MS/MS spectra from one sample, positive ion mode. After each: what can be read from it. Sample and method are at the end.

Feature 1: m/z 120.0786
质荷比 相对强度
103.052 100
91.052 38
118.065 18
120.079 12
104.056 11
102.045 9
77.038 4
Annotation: Neutral losses: NH3 to 103.052. Formula: undetermined. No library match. RT = 0.5 min

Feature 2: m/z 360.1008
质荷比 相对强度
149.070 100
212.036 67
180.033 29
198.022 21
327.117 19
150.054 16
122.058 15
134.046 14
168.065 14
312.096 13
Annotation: Neutral losses: CH4S to 312.096. Likely Omeprazole sulfide 5-carboxylic acid, COc1ccc2nc(SCc3ncc(C(=O)O)c(OC)c3C)[nH]c2c1 (C17H17N3O4S, [M+H]+). Class: Benzimidazoles. Estimated probability 0.79. RT = 3.1 min.
Ranked candidates for C17H17N3O4S [M+H]+: Omeprazole sulfide 5-carboxylic acid, COc1ccc2nc(SCc3ncc(C(=O)O)c(OC)c3C)[nH]c2c1, p=79%; COC(=O)c1c[nH]c(CSc2nc3ccc(OC)cc3[nH]2)c(C)c1=O (in silico), p=4%; something else, p=17%

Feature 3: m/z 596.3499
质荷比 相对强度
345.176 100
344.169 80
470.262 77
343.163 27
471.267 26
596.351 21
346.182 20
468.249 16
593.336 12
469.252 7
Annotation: Formula: undetermined. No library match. RT = 4.2 min

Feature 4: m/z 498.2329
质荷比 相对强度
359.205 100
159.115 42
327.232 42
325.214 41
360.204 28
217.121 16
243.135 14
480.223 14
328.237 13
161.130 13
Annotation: Small ions: 159.115 C12H15+. Formula: undetermined. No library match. RT = 4.3 min

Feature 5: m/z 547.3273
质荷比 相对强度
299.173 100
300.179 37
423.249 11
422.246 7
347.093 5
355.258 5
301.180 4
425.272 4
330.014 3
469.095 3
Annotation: Ion C32H43N4O4+, likely [M+H]+ of C32H42N4O4; structure open. Estimated probability 0.80. RT = 4.6 min

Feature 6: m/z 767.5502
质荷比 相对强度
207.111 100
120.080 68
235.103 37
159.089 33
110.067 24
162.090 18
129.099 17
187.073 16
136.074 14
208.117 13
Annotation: Small ions: 120.080 C8H10N+. Possible markers: 120.080 (phenylalanine immonium). Formula: undetermined. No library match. RT = 5.2 min

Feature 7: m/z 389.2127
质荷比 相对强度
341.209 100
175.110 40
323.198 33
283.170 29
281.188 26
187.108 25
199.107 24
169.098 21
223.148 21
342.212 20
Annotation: Neutral losses: CH4S to 341.209. Ion formula probably C23H33O3S+. Estimated probability 0.59. RT = 5.5 min.
Ranked candidates for C23H32O3S [M+H]+: 7-thiomethylspironolactone, CSC1CC2=CC(=O)CCC2(C)C2CCC3(C)C(CCC34CCC(=O)O4)C12, p=34%; CSC1C=C2CC(=O)CCC2(C)C2CCC3(C)C(CCC34CCC(=O)O4)C12, p=6%; something else, p=60%

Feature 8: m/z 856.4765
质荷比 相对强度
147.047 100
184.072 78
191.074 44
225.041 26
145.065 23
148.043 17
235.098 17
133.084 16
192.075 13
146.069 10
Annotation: Formula: undetermined. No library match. RT = 8.0 min

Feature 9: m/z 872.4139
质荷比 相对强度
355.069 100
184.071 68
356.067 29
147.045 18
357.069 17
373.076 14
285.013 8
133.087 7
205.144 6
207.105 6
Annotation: Likely siloxane background ion. Estimated probability 0.95. RT = 8.1 min

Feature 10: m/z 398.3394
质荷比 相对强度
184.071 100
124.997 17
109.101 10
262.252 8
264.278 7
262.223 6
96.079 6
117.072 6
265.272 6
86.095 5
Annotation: Small ions: 96.079 C6H10N+, 86.095 C5H12N+. Formula: undetermined. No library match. RT = 9.3 min

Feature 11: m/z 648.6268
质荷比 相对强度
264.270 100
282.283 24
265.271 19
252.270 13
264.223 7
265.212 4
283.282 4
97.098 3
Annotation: Ion formula probably C42H82NO3+. A better scan would help confirm this. RT = 10.5 min

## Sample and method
Species: Homo sapiens
Mass spectrometer: maXis
Material: plasma
Dataset: S aureus infection biomarkers
